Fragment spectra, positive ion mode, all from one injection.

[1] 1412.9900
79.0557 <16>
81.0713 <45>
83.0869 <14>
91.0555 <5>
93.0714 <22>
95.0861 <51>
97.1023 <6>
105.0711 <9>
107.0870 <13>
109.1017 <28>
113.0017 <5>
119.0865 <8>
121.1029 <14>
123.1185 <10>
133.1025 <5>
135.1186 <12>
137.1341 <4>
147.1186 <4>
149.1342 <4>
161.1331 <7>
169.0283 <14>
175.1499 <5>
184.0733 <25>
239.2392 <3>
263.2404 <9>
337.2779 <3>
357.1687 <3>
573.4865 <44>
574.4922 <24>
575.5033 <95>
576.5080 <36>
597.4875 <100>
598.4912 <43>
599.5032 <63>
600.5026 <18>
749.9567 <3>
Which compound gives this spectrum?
Low-mass fragments fit 161.1331 C12H17+, 119.0865 C9H11+, 109.1017 C8H13+, 95.0861 C7H11+. No formula scored well. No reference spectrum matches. Elutes at 6.2 min.

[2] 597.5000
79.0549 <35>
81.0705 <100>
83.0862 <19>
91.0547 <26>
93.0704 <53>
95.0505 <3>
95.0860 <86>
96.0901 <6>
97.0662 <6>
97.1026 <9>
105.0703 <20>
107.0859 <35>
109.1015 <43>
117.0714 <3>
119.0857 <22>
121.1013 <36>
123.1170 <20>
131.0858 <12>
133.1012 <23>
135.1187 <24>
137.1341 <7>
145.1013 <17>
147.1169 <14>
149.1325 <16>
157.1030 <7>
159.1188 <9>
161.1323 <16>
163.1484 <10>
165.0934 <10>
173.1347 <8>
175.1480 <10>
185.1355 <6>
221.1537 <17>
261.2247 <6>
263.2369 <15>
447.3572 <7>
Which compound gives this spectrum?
Low-mass fragments fit 163.1484 C12H19+, 149.1325 C11H17+, 147.1169 C11H15+, 145.1013 C11H13+, 133.1012 C10H13+, 131.0858 C10H11+, 123.1170 C9H15+, 121.1013 C9H13+, 119.0857 C9H11+, 109.1015 C8H13+, 107.0859 C8H11+, 105.0703 C8H9+, 95.0860 C7H11+, 93.0704 C7H9+, 91.0547 C7H7+, 83.0862 C6H11+, 81.0705 C6H9+, 79.0549 C6H7+. Ranked ion formulas (unconfirmed): C38H65N2O3+, score 0.48. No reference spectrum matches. Elutes at 6.3 min.

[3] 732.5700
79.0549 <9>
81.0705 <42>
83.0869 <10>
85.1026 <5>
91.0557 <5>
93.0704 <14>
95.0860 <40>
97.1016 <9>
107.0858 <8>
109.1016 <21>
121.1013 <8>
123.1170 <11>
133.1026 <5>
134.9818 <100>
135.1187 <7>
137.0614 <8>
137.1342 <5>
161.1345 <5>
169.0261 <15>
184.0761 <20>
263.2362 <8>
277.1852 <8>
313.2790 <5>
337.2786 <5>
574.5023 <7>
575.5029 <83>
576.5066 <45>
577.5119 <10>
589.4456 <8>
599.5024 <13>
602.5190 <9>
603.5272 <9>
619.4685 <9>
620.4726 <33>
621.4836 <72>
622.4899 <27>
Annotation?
Low-mass fragments fit 123.1170 C9H15+, 121.1013 C9H13+, 109.1016 C8H13+, 107.0858 C8H11+, 97.1016 C7H13+, 95.0860 C7H11+, 93.0704 C7H9+, 81.0705 C6H9+, 79.0549 C6H7+. No formula scored well. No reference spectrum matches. Elutes at 6.2 min.

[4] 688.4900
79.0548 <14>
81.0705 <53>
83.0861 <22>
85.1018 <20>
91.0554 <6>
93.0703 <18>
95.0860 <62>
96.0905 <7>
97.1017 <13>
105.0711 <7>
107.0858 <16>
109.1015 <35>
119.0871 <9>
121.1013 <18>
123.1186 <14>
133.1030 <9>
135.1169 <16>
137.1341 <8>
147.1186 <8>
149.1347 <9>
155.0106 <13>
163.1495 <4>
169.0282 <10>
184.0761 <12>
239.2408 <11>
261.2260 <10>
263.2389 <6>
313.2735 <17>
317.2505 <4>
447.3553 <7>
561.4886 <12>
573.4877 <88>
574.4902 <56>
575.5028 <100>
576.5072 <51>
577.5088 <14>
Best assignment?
Composition C37H71NO8P+; not identified further. Likely class: Glycerophospholipids. Elutes at 5.7 min.
Peak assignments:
- m/z 79.0548 C6H7+
- m/z 81.0705 C6H9+
- m/z 83.0861 C6H11+
- m/z 85.1018 C6H13+
- m/z 91.0554 C7H7+
- m/z 93.0703 C7H9+
- m/z 95.0860 C7H11+
- m/z 97.1017 C7H13+
- m/z 105.0711 C8H9+
- m/z 107.0858 C8H11+
- m/z 109.1015 C8H13+
- m/z 121.1013 C9H13+
- m/z 135.1169 C10H15+
- m/z 155.0106 C3H8O5P+
- m/z 184.0761 C12H10NO+
- m/z 263.2389 C18H31O+
- m/z 313.2735 C19H37O3+
- m/z 561.4886 C36H65O4+

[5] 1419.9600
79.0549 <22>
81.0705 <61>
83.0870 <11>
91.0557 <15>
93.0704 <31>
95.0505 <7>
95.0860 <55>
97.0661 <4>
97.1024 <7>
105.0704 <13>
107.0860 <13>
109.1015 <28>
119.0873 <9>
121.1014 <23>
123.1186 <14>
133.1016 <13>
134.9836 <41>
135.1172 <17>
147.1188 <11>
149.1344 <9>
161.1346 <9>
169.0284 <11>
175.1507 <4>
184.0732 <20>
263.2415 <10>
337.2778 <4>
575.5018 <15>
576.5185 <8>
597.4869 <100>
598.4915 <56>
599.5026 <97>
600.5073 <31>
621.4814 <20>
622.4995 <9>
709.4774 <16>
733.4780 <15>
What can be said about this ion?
Low-mass fragments fit 135.1172 C10H15+, 133.1016 C10H13+, 121.1014 C9H13+, 109.1015 C8H13+, 107.0860 C8H11+, 105.0704 C8H9+, 95.0860 C7H11+, 93.0704 C7H9+, 81.0705 C6H9+, 79.0549 C6H7+. No formula scored well. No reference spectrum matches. Elutes at 6.2 min.

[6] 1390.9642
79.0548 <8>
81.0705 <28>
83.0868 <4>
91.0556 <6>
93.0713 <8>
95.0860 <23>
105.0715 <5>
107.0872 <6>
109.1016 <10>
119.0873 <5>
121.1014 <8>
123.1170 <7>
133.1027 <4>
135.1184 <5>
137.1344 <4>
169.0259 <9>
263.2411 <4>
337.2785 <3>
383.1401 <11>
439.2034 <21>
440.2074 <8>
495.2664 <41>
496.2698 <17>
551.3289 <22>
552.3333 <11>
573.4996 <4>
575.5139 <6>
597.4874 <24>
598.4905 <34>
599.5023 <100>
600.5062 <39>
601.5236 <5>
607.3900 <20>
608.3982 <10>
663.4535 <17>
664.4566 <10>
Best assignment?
Low-mass fragments fit 123.1170 C9H15+, 121.1014 C9H13+, 109.1016 C8H13+, 95.0860 C7H11+, 81.0705 C6H9+, 79.0548 C6H7+. No formula scored well. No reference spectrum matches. Elutes at 6.0 min.

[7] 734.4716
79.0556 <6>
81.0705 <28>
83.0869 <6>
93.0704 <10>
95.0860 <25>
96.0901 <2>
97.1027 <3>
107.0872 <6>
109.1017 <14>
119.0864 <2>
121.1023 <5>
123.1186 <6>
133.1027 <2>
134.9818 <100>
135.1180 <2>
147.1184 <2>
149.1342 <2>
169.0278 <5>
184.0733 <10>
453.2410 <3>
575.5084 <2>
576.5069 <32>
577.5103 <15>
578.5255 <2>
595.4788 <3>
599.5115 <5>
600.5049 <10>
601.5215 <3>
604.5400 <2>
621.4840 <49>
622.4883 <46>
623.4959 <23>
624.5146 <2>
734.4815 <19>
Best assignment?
Low-mass fragments fit 109.1017 C8H13+, 95.0860 C7H11+, 93.0704 C7H9+, 81.0705 C6H9+. No formula scored well. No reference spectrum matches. Elutes at 5.9 min.

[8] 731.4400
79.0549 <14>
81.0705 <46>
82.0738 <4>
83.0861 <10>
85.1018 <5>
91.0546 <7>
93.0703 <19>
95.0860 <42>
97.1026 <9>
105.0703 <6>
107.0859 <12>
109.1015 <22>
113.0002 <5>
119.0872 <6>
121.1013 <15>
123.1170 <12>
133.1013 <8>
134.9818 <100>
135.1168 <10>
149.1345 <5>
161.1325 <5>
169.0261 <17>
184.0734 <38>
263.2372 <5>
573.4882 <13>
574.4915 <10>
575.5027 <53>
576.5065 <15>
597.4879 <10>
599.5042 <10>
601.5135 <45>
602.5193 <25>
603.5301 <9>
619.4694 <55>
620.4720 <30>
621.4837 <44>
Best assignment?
Low-mass fragments fit 161.1325 C12H17+, 135.1168 C10H15+, 133.1013 C10H13+, 123.1170 C9H15+, 121.1013 C9H13+, 109.1015 C8H13+, 107.0859 C8H11+, 105.0703 C8H9+, 95.0860 C7H11+, 93.0703 C7H9+, 91.0546 C7H7+, 83.0861 C6H11+, 81.0705 C6H9+, 79.0549 C6H7+. No formula scored well. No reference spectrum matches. Elutes at 5.8 min.

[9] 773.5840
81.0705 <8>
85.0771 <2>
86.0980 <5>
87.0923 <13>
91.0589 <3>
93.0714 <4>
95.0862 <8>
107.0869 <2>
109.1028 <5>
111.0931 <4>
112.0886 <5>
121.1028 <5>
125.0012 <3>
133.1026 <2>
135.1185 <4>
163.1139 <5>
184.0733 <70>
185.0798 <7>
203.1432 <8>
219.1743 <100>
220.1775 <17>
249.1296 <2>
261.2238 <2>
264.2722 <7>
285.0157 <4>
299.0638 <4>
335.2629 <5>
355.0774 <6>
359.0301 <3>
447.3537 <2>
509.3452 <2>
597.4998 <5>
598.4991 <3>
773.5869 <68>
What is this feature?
A weak lead: PC 34:3, C42H78NO8P, [M+NH4]+. Another ion of the same compound would help confirm this. Elutes at 6.2 min.
Peak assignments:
- m/z 81.0705 C6H9+
- m/z 87.0923 C4H11N2+
- m/z 95.0862 C7H11+
- m/z 184.0733 C5H15NO4P+
- m/z 203.1432 C14H19O+
- m/z 219.1743 C15H23O+
- m/z 597.4998 C31H70N2O6P+
- m/z 773.5869 C42H82N2O8P+ precursor

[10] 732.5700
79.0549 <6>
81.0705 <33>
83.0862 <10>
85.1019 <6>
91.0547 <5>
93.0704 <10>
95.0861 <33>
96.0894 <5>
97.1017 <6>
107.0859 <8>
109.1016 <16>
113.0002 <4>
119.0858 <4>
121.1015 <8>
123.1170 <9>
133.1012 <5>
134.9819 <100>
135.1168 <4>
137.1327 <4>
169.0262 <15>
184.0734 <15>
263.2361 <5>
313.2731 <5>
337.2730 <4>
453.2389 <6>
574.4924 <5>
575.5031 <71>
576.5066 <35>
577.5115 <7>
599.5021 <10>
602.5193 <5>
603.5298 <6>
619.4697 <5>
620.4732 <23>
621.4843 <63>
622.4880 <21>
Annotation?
Low-mass fragments fit 123.1170 C9H15+, 121.1015 C9H13+, 109.1016 C8H13+, 107.0859 C8H11+, 97.1017 C7H13+, 95.0861 C7H11+, 93.0704 C7H9+, 85.1019 C6H13+, 83.0862 C6H11+, 81.0705 C6H9+, 79.0549 C6H7+. No formula scored well. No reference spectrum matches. Elutes at 5.9 min.

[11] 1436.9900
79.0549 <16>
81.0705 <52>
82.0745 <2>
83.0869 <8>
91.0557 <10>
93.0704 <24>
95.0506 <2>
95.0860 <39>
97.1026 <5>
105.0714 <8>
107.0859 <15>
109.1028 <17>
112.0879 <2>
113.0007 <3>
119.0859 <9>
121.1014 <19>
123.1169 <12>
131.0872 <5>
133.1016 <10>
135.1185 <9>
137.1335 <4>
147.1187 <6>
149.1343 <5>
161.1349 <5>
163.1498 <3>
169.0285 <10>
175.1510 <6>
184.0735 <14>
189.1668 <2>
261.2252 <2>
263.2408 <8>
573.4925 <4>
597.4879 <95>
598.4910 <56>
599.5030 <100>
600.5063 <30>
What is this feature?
Low-mass fragments fit 133.1016 C10H13+, 123.1169 C9H15+, 121.1014 C9H13+, 119.0859 C9H11+, 107.0859 C8H11+, 95.0860 C7H11+, 93.0704 C7H9+, 81.0705 C6H9+, 79.0549 C6H7+. No formula scored well. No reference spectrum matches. Elutes at 6.1 min.

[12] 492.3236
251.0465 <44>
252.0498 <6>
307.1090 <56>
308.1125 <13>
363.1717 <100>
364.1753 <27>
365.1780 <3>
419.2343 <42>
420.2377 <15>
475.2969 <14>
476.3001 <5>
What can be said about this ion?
Tentatively bis(2,4-ditert-butylphenyl) hydrogen phosphate, CC(C)(C)c1ccc(OP(=O)(O)Oc2ccc(C(C)(C)C)cc2C(C)(C)C)c(C(C)(C)C)c1 (C28H43O4P, [M+NH4]+). Elutes at 5.9 min.
Peak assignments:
- m/z 251.0465 C12H12O4P+
- m/z 307.1090 C16H20O4P+
- m/z 363.1717 C20H28O4P+
- m/z 419.2343 C24H36O4P+ loss of C4H11N
- m/z 475.2969 C28H44O4P+ loss of NH3
Chance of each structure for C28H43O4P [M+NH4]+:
- 0.64 bis(2,4-ditert-butylphenyl) hydrogen phosphate, CC(C)(C)c1ccc(OP(=O)(O)Oc2ccc(C(C)(C)C)cc2C(C)(C)C)c(C(C)(C)C)c1
- 0.04 bis(2,6-ditert-butylphenyl) hydrogen phosphate, CC(C)(C)c1cccc(C(C)(C)C)c1OP(=O)(O)Oc1c(C(C)(C)C)cccc1C(C)(C)C
- 0.03 bis(3,5-ditert-butylphenyl) hydrogen phosphate, CC(C)(C)c1cc(OP(=O)(O)Oc2cc(C(C)(C)C)cc(C(C)(C)C)c2)cc(C(C)(C)C)c1
- 0.29 not listed

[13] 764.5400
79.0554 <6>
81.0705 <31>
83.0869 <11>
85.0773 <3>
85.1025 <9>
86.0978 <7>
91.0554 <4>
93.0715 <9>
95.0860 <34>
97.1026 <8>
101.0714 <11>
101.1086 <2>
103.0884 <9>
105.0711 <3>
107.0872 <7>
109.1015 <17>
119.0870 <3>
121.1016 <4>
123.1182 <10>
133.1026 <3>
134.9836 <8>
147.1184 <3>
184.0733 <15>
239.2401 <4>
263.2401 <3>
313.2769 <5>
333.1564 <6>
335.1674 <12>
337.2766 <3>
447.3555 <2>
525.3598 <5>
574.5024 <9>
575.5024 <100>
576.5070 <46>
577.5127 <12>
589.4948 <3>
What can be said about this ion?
Low-mass fragments fit 109.1015 C8H13+, 101.0714 C4H9N2O+, 95.0860 C7H11+, 81.0705 C6H9+. No formula scored well. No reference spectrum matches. Elutes at 6.2 min.

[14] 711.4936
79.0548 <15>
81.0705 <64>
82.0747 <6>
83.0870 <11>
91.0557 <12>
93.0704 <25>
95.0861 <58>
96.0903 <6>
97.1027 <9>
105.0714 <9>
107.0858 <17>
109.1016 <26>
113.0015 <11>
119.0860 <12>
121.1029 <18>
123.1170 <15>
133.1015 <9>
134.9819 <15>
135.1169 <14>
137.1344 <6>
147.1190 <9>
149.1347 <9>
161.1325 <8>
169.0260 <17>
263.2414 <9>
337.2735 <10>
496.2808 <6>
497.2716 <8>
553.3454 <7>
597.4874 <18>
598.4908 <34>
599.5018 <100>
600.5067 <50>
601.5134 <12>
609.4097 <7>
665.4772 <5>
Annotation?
Best ion formula, uncertain: C40H72O8P+. Elutes at 6.2 min.
Peak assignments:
- m/z 79.0548 C6H7+
- m/z 81.0705 C6H9+
- m/z 93.0704 C7H9+
- m/z 95.0861 C7H11+
- m/z 107.0858 C8H11+
- m/z 109.1016 C8H13+
- m/z 119.0860 C9H11+
- m/z 123.1170 C9H15+
- m/z 133.1015 C10H13+
- m/z 135.1169 C10H15+
- m/z 161.1325 C12H17+
- m/z 169.0260 C4H10O5P+
- m/z 337.2735 C21H37O3+
- m/z 609.4097 C38H58O4P+

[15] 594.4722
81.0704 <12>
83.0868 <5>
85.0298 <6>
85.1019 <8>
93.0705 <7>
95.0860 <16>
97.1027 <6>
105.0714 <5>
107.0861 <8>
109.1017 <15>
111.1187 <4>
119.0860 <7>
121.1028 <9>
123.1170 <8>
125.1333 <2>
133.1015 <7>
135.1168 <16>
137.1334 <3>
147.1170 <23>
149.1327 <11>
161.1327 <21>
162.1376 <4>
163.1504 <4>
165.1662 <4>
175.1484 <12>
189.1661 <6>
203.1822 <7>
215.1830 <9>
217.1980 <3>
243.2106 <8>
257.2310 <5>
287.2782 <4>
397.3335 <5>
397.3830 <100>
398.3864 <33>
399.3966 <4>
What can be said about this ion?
[M+NH4]+ of C35H60O6; a weak lead is Daucosterol, CCC(CCC(C)C1CCC2C3CC=C4CC(OC5OC(CO)C(O)C(O)C5O)CCC4(C)C3CCC12C)C(C)C or something close to it. Likely class: Steroids and steroid derivatives. Elutes at 6.3 min.
Peak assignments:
- m/z 81.0704 C6H9+
- m/z 85.1019 C6H13+
- m/z 93.0705 C7H9+
- m/z 95.0860 C7H11+
- m/z 107.0861 C8H11+
- m/z 109.1017 C8H13+
- m/z 119.0860 C9H11+
- m/z 123.1170 C9H15+
- m/z 133.1015 C10H13+
- m/z 135.1168 C10H15+
- m/z 147.1170 C11H15+
- m/z 149.1327 C11H17+
- m/z 161.1327 C12H17+
- m/z 175.1484 C13H19+
- m/z 243.2106 C18H27+
- m/z 397.3335 C24H45O4+
- m/z 397.3830 C29H49+
Chance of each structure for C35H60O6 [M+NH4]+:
- 0.55 Daucosterol, CCC(CCC(C)C1CCC2C3CC=C4CC(OC5OC(CO)C(O)C(O)C5O)CCC4(C)C3CCC12C)C(C)C
- 0.45 not listed

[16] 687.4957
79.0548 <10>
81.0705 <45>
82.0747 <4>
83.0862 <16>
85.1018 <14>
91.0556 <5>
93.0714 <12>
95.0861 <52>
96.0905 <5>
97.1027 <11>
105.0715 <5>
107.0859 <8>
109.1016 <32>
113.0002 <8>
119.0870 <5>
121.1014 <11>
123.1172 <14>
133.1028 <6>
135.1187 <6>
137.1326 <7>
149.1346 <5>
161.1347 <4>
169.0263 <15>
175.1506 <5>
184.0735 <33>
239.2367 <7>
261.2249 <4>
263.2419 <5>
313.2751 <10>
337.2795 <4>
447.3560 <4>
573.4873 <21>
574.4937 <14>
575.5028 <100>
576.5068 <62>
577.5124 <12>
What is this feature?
Ranked ion formulas (unconfirmed): C38H72O8P+, score 0.82. Top candidate: [M+H]+ of C38H71O8P. Assuming C38H72O8P+: peaks explained: 575.5028 C37H67O4+, 573.4873 C37H65O4+, 313.2751 C19H37O3+, 169.0263 C4H10O5P+, 137.1326 C10H17+, 123.1172 C9H15+, 121.1014 C9H13+, 113.0002 CH6O4P+, 109.1016 C8H13+, 107.0859 C8H11+, 95.0861 C7H11+, 85.1018 C6H13+, 83.0862 C6H11+, 81.0705 C6H9+, 79.0548 C6H7+. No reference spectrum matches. Elutes at 5.6 min.

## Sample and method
Sample origin: Zea mays
Instrument: Q-Exactive
Method: Q-Exactive LC-MS/MS
Health: healthy
Title: 3D-Maize I
Repository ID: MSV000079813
